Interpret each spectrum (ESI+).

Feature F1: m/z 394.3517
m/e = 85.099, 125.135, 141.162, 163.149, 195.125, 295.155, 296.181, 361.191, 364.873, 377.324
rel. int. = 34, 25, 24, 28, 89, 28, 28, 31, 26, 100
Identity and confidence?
Best ion formula, uncertain: C21H48NO5+. A better scan would help confirm this. Some main peaks are unassigned, so the spectrum may be mixed. Elutes at 419 s.

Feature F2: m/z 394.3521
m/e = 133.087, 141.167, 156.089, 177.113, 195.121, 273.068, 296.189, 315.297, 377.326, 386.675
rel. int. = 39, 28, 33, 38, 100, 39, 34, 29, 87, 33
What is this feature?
Best ion formula, uncertain: C21H48NO5+. A better scan would help confirm this. Elutes at 422 s.

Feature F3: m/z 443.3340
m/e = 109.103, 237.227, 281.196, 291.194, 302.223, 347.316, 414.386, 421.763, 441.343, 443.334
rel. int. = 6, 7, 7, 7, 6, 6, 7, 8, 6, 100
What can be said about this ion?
Best ion formula, uncertain: C23H48NaO6+. This ion alone may not settle the call. Elutes at 422 s.

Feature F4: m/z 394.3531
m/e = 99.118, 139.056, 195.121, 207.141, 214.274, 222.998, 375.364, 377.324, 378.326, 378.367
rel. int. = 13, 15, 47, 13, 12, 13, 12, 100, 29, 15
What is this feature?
Best ion formula, uncertain: C21H48NO5+. Elutes at 423 s.

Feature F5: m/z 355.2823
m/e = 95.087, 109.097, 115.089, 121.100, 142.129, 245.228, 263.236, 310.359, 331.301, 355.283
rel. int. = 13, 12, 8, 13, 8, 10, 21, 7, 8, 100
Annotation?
Best ion formula, uncertain: C19H40NaO4+. This ion alone may not settle the call. Elutes at 424 s.

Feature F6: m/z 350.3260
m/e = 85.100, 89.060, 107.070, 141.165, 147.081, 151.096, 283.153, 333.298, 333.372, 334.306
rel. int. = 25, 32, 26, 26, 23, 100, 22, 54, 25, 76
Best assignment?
Likely formula C19H40O4 ([M+NH4]+, ion C19H44NO4+). Elutes at 424 s.

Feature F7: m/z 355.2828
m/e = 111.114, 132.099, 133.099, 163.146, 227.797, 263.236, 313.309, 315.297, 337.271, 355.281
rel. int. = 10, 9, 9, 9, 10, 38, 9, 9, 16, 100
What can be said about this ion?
Best ion formula, uncertain: C19H40NaO4+. This ion alone may not settle the call. Elutes at 425 s.

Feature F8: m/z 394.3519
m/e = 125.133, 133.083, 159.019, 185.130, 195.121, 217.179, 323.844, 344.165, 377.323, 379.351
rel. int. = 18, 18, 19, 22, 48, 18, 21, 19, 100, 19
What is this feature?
Best ion formula, uncertain: C21H48NO5+. A better scan would help confirm this. Elutes at 425 s.

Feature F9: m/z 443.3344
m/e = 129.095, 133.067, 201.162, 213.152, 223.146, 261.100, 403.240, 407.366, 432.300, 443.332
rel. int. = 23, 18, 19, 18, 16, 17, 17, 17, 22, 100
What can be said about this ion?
Best ion formula, uncertain: C23H48NaO6+. This ion alone may not settle the call. Some main peaks are unassigned, so the spectrum may be mixed. Elutes at 425 s.

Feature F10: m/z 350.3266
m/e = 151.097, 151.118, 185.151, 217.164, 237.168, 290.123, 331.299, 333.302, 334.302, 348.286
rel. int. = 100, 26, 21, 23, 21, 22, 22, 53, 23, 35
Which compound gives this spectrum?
Likely formula C19H40O4 ([M+NH4]+, ion C19H44NO4+). Some main peaks are unassigned, so the spectrum may be mixed. Elutes at 429 s.

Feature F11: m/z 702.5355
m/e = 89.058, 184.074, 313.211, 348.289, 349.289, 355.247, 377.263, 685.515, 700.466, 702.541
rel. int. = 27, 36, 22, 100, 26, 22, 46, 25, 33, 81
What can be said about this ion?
No annotation. Elutes at 430 s.

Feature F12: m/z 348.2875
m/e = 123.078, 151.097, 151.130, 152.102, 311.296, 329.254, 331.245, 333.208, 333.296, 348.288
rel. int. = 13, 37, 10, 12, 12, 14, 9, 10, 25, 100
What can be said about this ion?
Best ion formula, uncertain: C20H39NNaO2+. This ion alone may not settle the call. Elutes at 432 s.

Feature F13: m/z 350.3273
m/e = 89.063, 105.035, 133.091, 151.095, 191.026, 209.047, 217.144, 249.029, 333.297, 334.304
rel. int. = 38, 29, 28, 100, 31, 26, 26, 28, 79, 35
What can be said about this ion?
Best ion formula, uncertain: C19H44NO4+. Some main peaks are unassigned, so the spectrum may be mixed. Elutes at 437 s.

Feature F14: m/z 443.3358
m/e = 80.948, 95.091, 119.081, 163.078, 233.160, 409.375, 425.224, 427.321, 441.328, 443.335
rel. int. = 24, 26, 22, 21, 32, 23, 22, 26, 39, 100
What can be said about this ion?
By mass alone: 119.081 C4H11N2O2+. Elutes at 438 s.

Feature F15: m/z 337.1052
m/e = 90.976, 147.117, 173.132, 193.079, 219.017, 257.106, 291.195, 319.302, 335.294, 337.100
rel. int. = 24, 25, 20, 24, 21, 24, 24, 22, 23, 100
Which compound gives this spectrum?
By mass alone: 147.117 C11H15+. Elutes at 438 s.

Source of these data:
Organism: Homo sapiens
Acquired on: maXis
Run details: material: skin swab; clinical group: psoriasis; method: C18 reverse phase, ESI positive, maXis; extract: ethanol-water (1:1)
Project: Metabolites of psoriasis vs healthy skin Pilot study
